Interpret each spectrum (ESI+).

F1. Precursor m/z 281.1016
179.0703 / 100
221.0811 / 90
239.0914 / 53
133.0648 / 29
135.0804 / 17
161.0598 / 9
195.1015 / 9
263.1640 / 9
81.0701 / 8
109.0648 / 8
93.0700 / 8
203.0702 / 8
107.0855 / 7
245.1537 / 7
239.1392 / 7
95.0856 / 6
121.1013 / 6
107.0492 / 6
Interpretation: Likely formula C14H16O6 ([M+H]+, ion C14H17O6+). It comes off at 3.1 min.
Peak formulas, by exact mass: 81.0701: C6H9+; 93.0700: C7H9+ (C7H8O6 lost); 95.0856: C7H11+ (C7H6O6 lost); 107.0492: C7H7O+ (C7H10O5 lost); 107.0855: C8H11+ (C6H6O6 lost); 109.0648: C7H9O+ (C7H8O5 lost); 133.0648: C9H9O+ (C5H8O5 lost); 135.0804: C9H11O+ (C5H6O5 lost); 161.0598: C10H9O2+ (C4H8O4 lost); 179.0703: C10H11O3+ (C4H6O3 lost); 195.1015: C11H15O3+ (C3H2O3 lost); 203.0702: C12H11O3+ (C2H6O3 lost); 221.0811: C12H13O4+ (C2H4O2 lost); 239.0914: C12H15O5+ (C2H2O lost)

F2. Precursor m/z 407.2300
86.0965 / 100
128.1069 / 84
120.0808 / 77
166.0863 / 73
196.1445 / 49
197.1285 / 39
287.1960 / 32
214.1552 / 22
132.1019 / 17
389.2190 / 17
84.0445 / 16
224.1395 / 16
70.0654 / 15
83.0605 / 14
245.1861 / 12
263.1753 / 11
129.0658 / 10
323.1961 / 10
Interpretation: Tentatively Gln-Leu-Phe, CC(C)CC(NC(=O)C(N)CCC(N)=O)C(=O)NC(Cc1ccccc1)C(=O)O or a related isomer (C20H30N4O5, [M+H]+). Class: Polypeptides. It comes off at 2.5 min.
Peak formulas, by exact mass: 70.0654: C4H8N+; 83.0605: C4H7N2+; 84.0445: C4H6NO+; 86.0965: C5H12N+; 120.0808: C8H10N+; 128.1069: C7H14NO+; 129.0658: C5H9N2O2+; 132.1019: C6H14NO2+; 166.0863: C9H12NO2+; 196.1445: C10H18N3O+; 197.1285: C10H17N2O2+; 214.1552: C10H20N3O2+ (C10H11NO3 lost); 224.1395: C11H18N3O2+ (C9H13NO3 lost); 245.1861: C12H25N2O3+ (C8H6N2O2 lost); 263.1753: C15H23N2O2+ (C5H8N2O3 lost); 287.1960: C14H27N2O4+ (C6H4N2O lost); 323.1961: C17H27N2O4+ (C3H4N2O lost); 389.2190: C20H29N4O4+ (H2O lost)

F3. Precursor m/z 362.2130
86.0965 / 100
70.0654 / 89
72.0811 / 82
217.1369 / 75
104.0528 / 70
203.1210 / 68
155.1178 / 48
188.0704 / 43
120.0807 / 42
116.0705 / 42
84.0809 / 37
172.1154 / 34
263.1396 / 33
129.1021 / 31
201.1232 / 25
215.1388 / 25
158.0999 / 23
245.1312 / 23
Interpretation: Low-mass fragments fit 120.0807 C8H10N+, 116.0705 C5H10NO2+, 86.0965 C5H12N+, 84.0809 C5H10N+, 72.0811 C4H10N+, 70.0654 C4H8N+. Often a marker: 120.0807 (phenylalanine immonium), 86.0965 (leucine or isoleucine immonium), 84.0809 (lysine or pipecolate immonium); isomers are possible. Formula: undetermined. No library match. It comes off at 2.3 min.

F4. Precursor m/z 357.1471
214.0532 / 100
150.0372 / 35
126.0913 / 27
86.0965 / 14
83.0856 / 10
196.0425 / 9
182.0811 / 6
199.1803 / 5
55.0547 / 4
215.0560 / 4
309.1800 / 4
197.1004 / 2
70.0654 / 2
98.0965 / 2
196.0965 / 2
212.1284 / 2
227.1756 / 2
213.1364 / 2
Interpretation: Low-mass fragments fit 86.0965 C5H12N+, 83.0856 C6H11+. Ranked ion formulas (unconfirmed): C16H25N2O5S+ (score 0.17, explains 96%). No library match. It comes off at 2.6 min.

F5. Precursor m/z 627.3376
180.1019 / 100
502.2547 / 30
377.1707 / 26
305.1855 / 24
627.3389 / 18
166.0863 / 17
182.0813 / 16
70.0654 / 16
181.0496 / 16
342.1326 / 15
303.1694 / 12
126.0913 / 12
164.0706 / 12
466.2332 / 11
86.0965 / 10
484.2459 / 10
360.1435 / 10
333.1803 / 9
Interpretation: Likely formula C33H46N4O8 ([M+H]+, ion C33H47N4O8+). Class: Tetrapyrroles and derivatives. It comes off at 2.9 min.
Peak formulas, by exact mass: 70.0654: C4H8N+; 86.0965: C5H12N+; 126.0913: C7H12NO+; 164.0706: C9H10NO2+; 166.0863: C9H12NO2+; 180.1019: C10H14NO2+; 182.0813: C9H12NO3+; 303.1694: C17H23N2O3+; 305.1855: C17H25N2O3+; 333.1803: C18H25N2O4+; 342.1326: C19H20NO5+; 360.1435: C19H22NO6+; 377.1707: C19H25N2O6+; 466.2332: C26H32N3O5+ (C7H15NO3 lost); 502.2547: C26H36N3O7+ (C7H11NO lost); 627.3389: C33H47N4O8+ precursor

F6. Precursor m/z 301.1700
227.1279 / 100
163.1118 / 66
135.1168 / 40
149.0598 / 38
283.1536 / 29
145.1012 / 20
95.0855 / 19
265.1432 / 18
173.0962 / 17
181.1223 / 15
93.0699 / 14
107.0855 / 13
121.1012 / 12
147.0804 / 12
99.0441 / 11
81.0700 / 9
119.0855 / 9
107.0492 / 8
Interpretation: Low-mass fragments fit 145.1012 C11H13+, 119.0855 C9H11+, 107.0855 C8H11+, 95.0855 C7H11+, 93.0699 C7H9+, 81.0700 C6H9+. Formula: undetermined. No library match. It comes off at 3.1 min.

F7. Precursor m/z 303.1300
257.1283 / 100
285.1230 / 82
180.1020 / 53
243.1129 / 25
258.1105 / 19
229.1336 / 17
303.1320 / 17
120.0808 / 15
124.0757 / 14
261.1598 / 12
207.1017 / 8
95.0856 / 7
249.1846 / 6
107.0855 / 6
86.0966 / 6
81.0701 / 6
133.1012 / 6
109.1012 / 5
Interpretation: Neutral losses: CH3NO to 258.1105. Low-mass fragments fit 120.0808 C8H10N+, 109.1012 C8H13+, 107.0855 C8H11+, 95.0856 C7H11+, 86.0966 C5H12N+, 81.0701 C6H9+. Often a marker: 120.0808 (phenylalanine immonium); isomers are possible. Formula: undetermined. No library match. It comes off at 3.1 min.

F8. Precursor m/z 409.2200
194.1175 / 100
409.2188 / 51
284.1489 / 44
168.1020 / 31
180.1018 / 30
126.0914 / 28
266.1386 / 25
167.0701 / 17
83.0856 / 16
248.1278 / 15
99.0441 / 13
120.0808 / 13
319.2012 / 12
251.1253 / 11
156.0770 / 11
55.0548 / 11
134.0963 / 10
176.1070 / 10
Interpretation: Low-mass fragments fit 134.0963 C9H12N+, 120.0808 C8H10N+, 83.0856 C6H11+, 55.0548 C4H7+. Formula: undetermined. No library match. It comes off at 3.0 min.

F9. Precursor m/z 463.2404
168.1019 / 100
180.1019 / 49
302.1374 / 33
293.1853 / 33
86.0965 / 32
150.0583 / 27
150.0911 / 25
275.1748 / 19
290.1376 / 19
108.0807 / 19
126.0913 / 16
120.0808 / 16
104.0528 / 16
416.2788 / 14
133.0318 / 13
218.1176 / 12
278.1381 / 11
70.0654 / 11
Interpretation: Low-mass fragments fit 120.0808 C8H10N+, 108.0807 C7H10N+, 86.0965 C5H12N+, 70.0654 C4H8N+. Often a marker: 120.0808 (phenylalanine immonium), 86.0965 (leucine or isoleucine immonium); isomers are possible. Formula: undetermined. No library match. It comes off at 2.9 min.

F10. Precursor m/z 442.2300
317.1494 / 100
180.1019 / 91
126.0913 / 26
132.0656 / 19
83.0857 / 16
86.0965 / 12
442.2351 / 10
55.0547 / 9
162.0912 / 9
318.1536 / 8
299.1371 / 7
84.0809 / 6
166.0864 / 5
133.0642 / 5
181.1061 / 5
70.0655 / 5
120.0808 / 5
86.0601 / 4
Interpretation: Ion formula probably C24H32N3O5+. It comes off at 2.9 min.
Peak formulas, by exact mass: 55.0547: C4H7+; 70.0655: C4H8N+; 83.0857: C6H11+; 84.0809: C5H10N+; 86.0601: C4H8NO+; 86.0965: C5H12N+; 120.0808: C8H10N+; 126.0913: C7H12NO+; 132.0656: C5H10NO3+; 133.0642: C9H9O+; 162.0912: C10H12NO+; 166.0864: C9H12NO2+; 180.1019: C10H14NO2+; 299.1371: C17H19N2O3+ (C7H13NO2 lost); 317.1494: C17H21N2O4+ (C7H11NO lost); 442.2351: C24H32N3O5+ precursor

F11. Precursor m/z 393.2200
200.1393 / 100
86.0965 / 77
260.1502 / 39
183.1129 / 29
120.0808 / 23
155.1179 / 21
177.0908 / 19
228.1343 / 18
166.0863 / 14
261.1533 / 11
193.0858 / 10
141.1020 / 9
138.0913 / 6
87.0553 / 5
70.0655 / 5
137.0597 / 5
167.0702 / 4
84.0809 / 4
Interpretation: Low-mass fragments fit 120.0808 C8H10N+, 87.0553 C3H7N2O+, 86.0965 C5H12N+. Often a marker: 120.0808 (phenylalanine immonium), 86.0965 (leucine or isoleucine immonium); isomers are possible. Ranked ion formulas (unconfirmed): C21H33N2O3S+ (score 0.16, explains 92%). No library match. It comes off at 2.5 min.

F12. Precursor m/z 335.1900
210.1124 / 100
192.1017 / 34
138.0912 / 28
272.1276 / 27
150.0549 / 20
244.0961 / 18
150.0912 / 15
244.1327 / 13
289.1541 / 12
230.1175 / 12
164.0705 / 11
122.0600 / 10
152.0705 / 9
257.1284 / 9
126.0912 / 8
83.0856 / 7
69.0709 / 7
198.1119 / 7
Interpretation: Reads as calcium adduct ion (CaC15H34NO2Cl+). It comes off at 3.0 min.

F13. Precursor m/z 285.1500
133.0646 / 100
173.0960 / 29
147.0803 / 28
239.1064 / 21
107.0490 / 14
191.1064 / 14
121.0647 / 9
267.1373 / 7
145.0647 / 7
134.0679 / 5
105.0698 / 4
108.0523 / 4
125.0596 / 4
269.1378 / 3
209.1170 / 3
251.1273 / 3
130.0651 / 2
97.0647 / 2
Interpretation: Likely formula C18H20O3 ([M+H]+, ion C18H21O3+). It comes off at 2.7 min.
Structure candidates, most likely first: CC1c2cc(CCCO)ccc2OC1c1ccc(O)cc1 as [M+H]+: 0.07; Enterodiol, OCC(Cc1cccc(O)c1)C(CO)Cc1cccc(O)c1 as [M+H-H2O]+: 0.05; not listed: 0.88
Peak formulas, by exact mass: 105.0698: C8H9+ (C10H12O3 lost); 107.0490: C7H7O+ (C11H14O2 lost); 121.0647: C8H9O+ (C10H12O2 lost); 133.0646: C9H9O+ (C9H12O2 lost); 145.0647: C10H9O+ (C8H12O2 lost); 147.0803: C10H11O+ (C8H10O2 lost); 173.0960: C12H13O+ (C6H8O2 lost); 191.1064: C12H15O2+ (C6H6O lost); 239.1064: C16H15O2+ (C2H6O lost); 267.1373: C18H19O2+ (H2O lost)

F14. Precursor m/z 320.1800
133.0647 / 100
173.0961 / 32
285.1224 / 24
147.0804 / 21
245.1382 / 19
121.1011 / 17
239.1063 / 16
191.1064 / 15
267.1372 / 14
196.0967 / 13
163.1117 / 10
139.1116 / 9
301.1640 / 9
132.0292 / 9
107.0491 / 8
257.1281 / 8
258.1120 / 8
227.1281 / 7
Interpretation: Ion formula probably C13H26N3O6+. The call may need more than this one scan. It comes off at 2.7 min.
Peak formulas, by exact mass: 107.0491: C7H7O+; 132.0292: C4H6NO4+ (C9H20N2O2 lost); 133.0647: C9H9O+ (C4H17N3O5 lost); 139.1116: C9H15O+ (C4H11N3O5 lost); 147.0804: C10H11O+ (C3H15N3O5 lost); 163.1117: C11H15O+ (C2H11N3O5 lost); 173.0961: C12H13O+ (CH13N3O5 lost); 191.1064: C12H15O2+ (CH11N3O4 lost); 196.0967: C10H14NO3+ (C3H12N2O3 lost); 227.1281: C12H19O4+ (CH7N3O2 lost); 245.1382: C12H21O5+ (CH5N3O lost)

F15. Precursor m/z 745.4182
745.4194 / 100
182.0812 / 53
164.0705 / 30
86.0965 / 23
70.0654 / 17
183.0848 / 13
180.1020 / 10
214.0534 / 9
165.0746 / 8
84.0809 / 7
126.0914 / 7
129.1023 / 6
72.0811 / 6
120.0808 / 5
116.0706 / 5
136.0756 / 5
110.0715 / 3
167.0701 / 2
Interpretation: Low-mass fragments fit 120.0808 C8H10N+, 116.0706 C5H10NO2+, 86.0965 C5H12N+, 84.0809 C5H10N+, 72.0811 C4H10N+, 70.0654 C4H8N+. Often a marker: 86.0965 (leucine or isoleucine immonium), 70.0654 (proline immonium); isomers are possible. Formula: undetermined. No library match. It comes off at 2.6 min.

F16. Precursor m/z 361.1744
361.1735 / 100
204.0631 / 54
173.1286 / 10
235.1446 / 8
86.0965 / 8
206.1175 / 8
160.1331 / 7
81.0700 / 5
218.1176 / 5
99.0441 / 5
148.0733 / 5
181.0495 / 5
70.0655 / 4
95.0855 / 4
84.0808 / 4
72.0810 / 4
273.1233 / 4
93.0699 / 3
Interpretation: Low-mass fragments fit 95.0855 C7H11+, 93.0699 C7H9+, 86.0965 C5H12N+, 84.0808 C5H10N+, 81.0700 C6H9+, 72.0810 C4H10N+, 70.0655 C4H8N+. Formula: undetermined. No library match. It comes off at 2.8 min.

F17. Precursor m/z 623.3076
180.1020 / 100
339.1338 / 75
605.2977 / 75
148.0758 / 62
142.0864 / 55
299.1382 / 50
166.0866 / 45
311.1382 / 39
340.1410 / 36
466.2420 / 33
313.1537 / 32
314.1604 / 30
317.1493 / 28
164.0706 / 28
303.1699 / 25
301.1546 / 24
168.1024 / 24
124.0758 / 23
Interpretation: Likely formula C33H42N4O8 ([M+H]+, ion C33H43N4O8+). Class: Tetrapyrroles and derivatives. It comes off at 3.1 min.
Peak formulas, by exact mass: 124.0758: C7H10NO+; 142.0864: C7H12NO2+; 148.0758: C9H10NO+; 164.0706: C9H10NO2+; 166.0866: C9H12NO2+; 168.1024: C9H14NO2+; 180.1020: C10H14NO2+; 299.1382: C17H19N2O3+; 301.1546: C17H21N2O3+; 303.1699: C17H23N2O3+; 311.1382: C18H19N2O3+; 313.1537: C18H21N2O3+; 314.1604: C15H24NO6+; 317.1493: C17H21N2O4+; 339.1338: C19H19N2O4+; 340.1410: C16H22NO7+; 466.2420: C24H36NO8+ (C9H7N3 lost); 605.2977: C33H41N4O7+ (H2O lost)

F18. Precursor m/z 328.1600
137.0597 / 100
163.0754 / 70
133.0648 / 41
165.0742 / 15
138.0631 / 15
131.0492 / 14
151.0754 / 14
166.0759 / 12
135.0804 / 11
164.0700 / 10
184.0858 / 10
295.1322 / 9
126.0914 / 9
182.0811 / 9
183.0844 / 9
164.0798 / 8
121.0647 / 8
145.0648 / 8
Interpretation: Ranked ion formulas (unconfirmed): C12H26NO9+ (score 0.23, explains 71%). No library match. It comes off at 2.6 min.

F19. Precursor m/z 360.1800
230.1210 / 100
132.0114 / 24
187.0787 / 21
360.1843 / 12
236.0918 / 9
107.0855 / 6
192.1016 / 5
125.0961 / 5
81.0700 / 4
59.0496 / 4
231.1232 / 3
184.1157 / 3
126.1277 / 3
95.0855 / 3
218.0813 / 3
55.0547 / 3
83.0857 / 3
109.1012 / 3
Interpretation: Ion formula probably C17H30NO5S+. It comes off at 3.2 min.
Peak formulas, by exact mass: 59.0496: C3H7O+; 81.0700: C6H9+; 107.0855: C8H11+; 125.0961: C8H13O+; 132.0114: C4H6NO2S+; 187.0787: C9H15O2S+ (C8H15NO3 lost); 192.1016: C11H14NO2+ (C6H16O3S lost); 230.1210: C11H20NO2S+ (C6H10O3 lost); 360.1843: C17H30NO5S+ precursor

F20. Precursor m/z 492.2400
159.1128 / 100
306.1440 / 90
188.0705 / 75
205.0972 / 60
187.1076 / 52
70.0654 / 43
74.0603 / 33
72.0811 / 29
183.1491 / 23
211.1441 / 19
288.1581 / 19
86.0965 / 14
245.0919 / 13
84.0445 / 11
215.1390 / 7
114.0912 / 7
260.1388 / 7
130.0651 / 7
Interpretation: Low-mass fragments fit 130.0651 C9H8N+, 86.0965 C5H12N+, 84.0445 C4H6NO+, 74.0603 C3H8NO+, 72.0811 C4H10N+, 70.0654 C4H8N+. Often a marker: 70.0654 (proline immonium); isomers are possible. Formula: undetermined. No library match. It comes off at 2.3 min.

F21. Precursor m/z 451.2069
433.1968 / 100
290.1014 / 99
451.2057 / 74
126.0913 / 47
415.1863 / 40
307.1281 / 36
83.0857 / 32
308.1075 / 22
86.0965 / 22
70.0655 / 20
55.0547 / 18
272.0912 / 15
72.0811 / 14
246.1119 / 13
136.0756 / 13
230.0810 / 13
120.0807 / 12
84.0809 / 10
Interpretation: Ion formula probably C22H31N2O8+. It comes off at 2.3 min.
Peak formulas, by exact mass: 55.0547: C4H7+; 70.0655: C4H8N+; 72.0811: C4H10N+; 83.0857: C6H11+; 84.0809: C5H10N+; 86.0965: C5H12N+; 120.0807: C8H10N+; 126.0913: C7H12NO+; 136.0756: C8H10NO+; 230.0810: C13H12NO3+; 246.1119: C14H16NO3+; 272.0912: C15H14NO4+ (C7H17NO4 lost); 290.1014: C15H16NO5+ (C7H15NO3 lost); 307.1281: C15H19N2O5+ (C7H12O3 lost); 415.1863: C22H27N2O6+ (2 H2O lost); 433.1968: C22H29N2O7+ (H2O lost); 451.2057: C22H31N2O8+ precursor

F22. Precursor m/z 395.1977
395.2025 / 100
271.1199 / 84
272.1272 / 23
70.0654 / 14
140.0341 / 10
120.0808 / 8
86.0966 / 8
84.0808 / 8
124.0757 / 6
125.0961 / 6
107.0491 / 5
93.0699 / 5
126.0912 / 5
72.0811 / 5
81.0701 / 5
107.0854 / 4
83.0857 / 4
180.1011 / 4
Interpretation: Low-mass fragments fit 140.0341 C6H6NO3+, 120.0808 C8H10N+, 107.0854 C8H11+, 93.0699 C7H9+, 86.0966 C5H12N+, 84.0808 C5H10N+, 83.0857 C6H11+, 81.0701 C6H9+, 72.0811 C4H10N+, 70.0654 C4H8N+. Often a marker: 70.0654 (proline immonium); isomers are possible. Ranked ion formulas (unconfirmed): C23H27N2O4+ (score 0.13, explains 100%). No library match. It comes off at 2.7 min.

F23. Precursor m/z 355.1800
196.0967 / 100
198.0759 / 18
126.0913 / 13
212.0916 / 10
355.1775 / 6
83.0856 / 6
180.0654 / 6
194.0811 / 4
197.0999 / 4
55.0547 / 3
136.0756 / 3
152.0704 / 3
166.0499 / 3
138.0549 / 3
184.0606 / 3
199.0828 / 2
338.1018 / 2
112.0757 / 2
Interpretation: Ion formula probably C14H28NO9+. What was isolated is the M+1 isotope of that ion. It comes off at 2.6 min.

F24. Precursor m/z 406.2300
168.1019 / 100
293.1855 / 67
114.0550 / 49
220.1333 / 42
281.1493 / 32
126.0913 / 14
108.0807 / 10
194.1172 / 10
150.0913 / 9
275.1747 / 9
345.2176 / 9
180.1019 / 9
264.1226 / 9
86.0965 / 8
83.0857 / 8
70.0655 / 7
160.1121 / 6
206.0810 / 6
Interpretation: Likely formula C21H31N3O5 ([M+H]+, ion C21H32N3O5+). It comes off at 2.9 min.
Peak formulas, by exact mass: 70.0655: C4H8N+; 83.0857: C6H11+; 86.0965: C5H12N+; 108.0807: C7H10N+; 114.0550: C5H8NO2+; 126.0913: C7H12NO+; 150.0913: C9H12NO+; 160.1121: C11H14N+; 168.1019: C9H14NO2+; 180.1019: C10H14NO2+; 194.1172: C11H16NO2+; 206.0810: C11H12NO3+; 220.1333: C13H18NO2+ (C8H14N2O3 lost); 264.1226: C14H18NO4+ (C7H14N2O lost); 275.1747: C16H23N2O2+ (C5H9NO3 lost); 281.1493: C14H21N2O4+ (C7H11NO lost); 293.1855: C16H25N2O3+ (C5H7NO2 lost); 345.2176: C20H29N2O3+ (CH3NO2 lost)

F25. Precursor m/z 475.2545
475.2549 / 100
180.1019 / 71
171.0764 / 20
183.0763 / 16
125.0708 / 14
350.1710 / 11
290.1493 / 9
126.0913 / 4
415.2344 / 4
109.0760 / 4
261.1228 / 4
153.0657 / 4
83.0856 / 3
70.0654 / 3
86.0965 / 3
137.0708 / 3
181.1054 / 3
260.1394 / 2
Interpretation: Low-mass fragments fit 109.0760 C6H9N2+. Ranked ion formulas (unconfirmed): C24H35N4O6+ (score 0.19, explains 100%). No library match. It comes off at 2.8 min.

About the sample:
Sample origin: Homo sapiens
Instrument: Q Exactive
Clinical group: healthy
Method: C18 positive ESI, Q Exactive
Extract: ethanol-water (9:1)
Material: feces
Title: Amerindians UrbanizationGradient
